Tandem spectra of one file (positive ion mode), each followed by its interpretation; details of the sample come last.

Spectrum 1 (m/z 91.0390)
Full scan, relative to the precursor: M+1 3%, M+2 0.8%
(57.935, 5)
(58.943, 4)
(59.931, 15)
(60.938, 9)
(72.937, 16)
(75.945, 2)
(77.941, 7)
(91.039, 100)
Likely formula C3H6O3 ([M+H]+, ion C3H7O3+). Eluted at 7.1 min. Collision energy 40.

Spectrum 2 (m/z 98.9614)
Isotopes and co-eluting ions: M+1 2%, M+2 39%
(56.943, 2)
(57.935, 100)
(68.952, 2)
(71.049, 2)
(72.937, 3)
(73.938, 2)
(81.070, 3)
Likely inorganic or metal-containing ion. Eluted at 7.1 min. Collision energy 40.

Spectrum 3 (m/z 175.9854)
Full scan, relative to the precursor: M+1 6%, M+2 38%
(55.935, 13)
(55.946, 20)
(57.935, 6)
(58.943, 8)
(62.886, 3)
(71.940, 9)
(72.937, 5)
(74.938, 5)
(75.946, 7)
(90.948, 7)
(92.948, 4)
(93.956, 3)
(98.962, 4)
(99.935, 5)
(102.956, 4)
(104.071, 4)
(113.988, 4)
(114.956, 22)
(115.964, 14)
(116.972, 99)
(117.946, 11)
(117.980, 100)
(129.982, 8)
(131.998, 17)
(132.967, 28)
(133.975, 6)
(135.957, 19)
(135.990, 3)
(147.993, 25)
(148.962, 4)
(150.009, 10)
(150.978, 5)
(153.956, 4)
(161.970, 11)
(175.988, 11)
Likely inorganic or metal-containing ion. Eluted at 7.2 min. Collision energy 40.

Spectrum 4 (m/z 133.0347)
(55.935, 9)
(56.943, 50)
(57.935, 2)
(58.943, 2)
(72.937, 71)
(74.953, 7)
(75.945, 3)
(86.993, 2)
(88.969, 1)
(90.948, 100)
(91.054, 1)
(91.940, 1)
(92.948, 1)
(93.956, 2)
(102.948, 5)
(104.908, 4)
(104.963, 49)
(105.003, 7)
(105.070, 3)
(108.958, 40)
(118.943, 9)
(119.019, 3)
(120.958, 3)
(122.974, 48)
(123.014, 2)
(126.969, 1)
Likely inorganic or metal-containing ion. The spectrum may be mixed. Eluted at 7.1 min. Collision energy 40.

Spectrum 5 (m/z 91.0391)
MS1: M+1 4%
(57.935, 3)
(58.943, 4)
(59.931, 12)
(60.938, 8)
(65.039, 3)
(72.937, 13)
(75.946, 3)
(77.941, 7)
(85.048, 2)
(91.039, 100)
Likely formula C3H6O3 ([M+H]+, ion C3H7O3+). Eluted at 7.2 min. Collision energy 40.

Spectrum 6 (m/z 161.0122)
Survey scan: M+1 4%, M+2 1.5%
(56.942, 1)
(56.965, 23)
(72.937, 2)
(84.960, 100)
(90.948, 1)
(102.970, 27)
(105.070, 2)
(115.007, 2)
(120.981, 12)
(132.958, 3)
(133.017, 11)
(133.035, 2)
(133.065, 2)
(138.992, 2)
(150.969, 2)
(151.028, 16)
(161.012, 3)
Probably not a sample metabolite as such: calcium adduct ion, CaC4H9O4+. Eluted at 7.2 min. Collision energy 40.

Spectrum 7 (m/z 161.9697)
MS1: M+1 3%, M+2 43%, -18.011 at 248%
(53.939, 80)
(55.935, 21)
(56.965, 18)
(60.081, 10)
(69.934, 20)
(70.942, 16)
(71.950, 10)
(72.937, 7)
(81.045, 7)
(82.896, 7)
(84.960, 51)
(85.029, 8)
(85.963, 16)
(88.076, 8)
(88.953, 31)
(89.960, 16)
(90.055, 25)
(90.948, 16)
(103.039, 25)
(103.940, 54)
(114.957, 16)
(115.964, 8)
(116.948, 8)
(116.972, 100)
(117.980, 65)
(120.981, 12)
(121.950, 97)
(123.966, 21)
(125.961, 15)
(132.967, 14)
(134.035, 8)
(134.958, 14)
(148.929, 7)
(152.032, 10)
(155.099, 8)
Likely inorganic or metal-containing ion. Eluted at 7.2 min. Collision energy 40.

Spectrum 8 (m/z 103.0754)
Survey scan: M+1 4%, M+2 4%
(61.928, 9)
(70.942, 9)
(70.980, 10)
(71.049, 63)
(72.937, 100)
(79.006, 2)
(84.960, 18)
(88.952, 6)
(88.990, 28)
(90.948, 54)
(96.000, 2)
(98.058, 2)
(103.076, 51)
Likely formula C5H10O2 ([M+H]+, ion C5H11O2+). Some main peaks are unassigned, so the spectrum may be mixed. Eluted at 7.2 min. Collision energy 40.

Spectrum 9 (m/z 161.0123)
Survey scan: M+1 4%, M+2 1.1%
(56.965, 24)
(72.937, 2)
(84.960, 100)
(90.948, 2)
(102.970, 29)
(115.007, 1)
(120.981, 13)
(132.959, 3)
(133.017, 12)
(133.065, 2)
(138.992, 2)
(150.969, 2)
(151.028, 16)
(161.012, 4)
Probably not a sample metabolite as such: calcium adduct ion, CaC4H9O4+. Eluted at 7.1 min. Collision energy 40.

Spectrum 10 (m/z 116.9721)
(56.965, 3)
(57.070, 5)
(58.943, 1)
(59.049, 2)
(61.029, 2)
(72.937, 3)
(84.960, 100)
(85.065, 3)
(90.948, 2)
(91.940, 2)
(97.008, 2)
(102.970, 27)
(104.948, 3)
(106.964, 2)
Likely inorganic or metal-containing ion. The spectrum may be mixed. Eluted at 7.2 min. Collision energy 40.

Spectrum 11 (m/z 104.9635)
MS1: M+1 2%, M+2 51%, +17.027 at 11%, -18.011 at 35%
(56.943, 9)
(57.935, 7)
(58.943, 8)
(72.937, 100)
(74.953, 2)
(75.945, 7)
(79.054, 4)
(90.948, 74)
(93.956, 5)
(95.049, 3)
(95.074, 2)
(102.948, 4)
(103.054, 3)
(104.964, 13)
Likely inorganic or metal-containing ion. Eluted at 7.1 min. Collision energy 40.

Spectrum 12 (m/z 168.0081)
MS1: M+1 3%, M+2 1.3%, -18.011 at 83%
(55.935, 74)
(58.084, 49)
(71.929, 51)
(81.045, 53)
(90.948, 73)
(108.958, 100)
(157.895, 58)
Likely inorganic or metal-containing ion. Eluted at 7.2 min. Collision energy 40.

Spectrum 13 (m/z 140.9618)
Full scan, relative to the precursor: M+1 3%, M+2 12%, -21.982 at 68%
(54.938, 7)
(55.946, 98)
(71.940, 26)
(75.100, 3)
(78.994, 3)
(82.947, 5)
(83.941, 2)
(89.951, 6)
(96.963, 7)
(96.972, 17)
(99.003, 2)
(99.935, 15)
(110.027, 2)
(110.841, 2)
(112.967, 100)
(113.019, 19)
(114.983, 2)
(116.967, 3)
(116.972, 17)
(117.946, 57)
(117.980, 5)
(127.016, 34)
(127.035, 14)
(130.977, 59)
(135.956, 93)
Likely inorganic or metal-containing ion. Eluted at 7.1 min. Collision energy 40.

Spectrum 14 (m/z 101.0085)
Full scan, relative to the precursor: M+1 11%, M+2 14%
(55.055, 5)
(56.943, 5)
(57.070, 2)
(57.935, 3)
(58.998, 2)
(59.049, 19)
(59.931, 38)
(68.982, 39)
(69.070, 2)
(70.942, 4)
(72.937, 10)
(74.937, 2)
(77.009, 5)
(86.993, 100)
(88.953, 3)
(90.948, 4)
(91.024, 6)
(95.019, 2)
Probably not a sample metabolite as such: magnesium adduct ion, MgC2H5O3+. Eluted at 7.2 min. Collision energy 40.

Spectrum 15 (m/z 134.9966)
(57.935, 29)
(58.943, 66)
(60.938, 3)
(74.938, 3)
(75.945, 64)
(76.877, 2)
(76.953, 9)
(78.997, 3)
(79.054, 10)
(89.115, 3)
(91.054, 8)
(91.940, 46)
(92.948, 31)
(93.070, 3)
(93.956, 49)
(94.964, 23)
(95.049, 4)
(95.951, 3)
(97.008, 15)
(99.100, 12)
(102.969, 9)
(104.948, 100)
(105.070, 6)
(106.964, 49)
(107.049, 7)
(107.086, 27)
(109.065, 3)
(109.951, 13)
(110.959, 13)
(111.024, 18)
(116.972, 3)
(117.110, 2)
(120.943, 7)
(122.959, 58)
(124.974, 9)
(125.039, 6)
Likely inorganic or metal-containing ion. The spectrum may be mixed. Eluted at 7.1 min. Collision energy 40.

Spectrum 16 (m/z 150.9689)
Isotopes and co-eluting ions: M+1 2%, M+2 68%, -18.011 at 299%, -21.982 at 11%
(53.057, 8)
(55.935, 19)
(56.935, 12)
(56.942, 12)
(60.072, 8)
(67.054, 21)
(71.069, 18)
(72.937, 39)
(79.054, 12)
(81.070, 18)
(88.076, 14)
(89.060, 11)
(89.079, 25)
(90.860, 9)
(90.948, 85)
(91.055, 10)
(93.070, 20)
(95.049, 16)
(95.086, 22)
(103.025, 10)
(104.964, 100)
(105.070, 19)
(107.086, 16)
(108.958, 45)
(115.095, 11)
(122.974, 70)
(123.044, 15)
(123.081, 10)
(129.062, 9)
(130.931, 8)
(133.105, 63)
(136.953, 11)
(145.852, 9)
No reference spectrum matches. Formula: undetermined. Neutral losses: CO to 122.974, C2H2O to 108.958, CH2O2 to 104.964, C2H4O2 to 90.948. Eluted at 7.2 min. Collision energy 40.

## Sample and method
Sample origin: Mus musculus
MS platform: Thermo Q Exactive HF hybrid Orbitrap
Study design: Metabolomics of mouse brown adipose tissue after two days of cold exposure compared with room-temperature controls. The design asks how acute cold changes the brown fat metabolome in wild-type mice.
Time: 2 days
Treatment: cold exposure 4 C
Material: brown adipose tissue
Genotype: wild type
Method: positive mode, BEH C18
Project: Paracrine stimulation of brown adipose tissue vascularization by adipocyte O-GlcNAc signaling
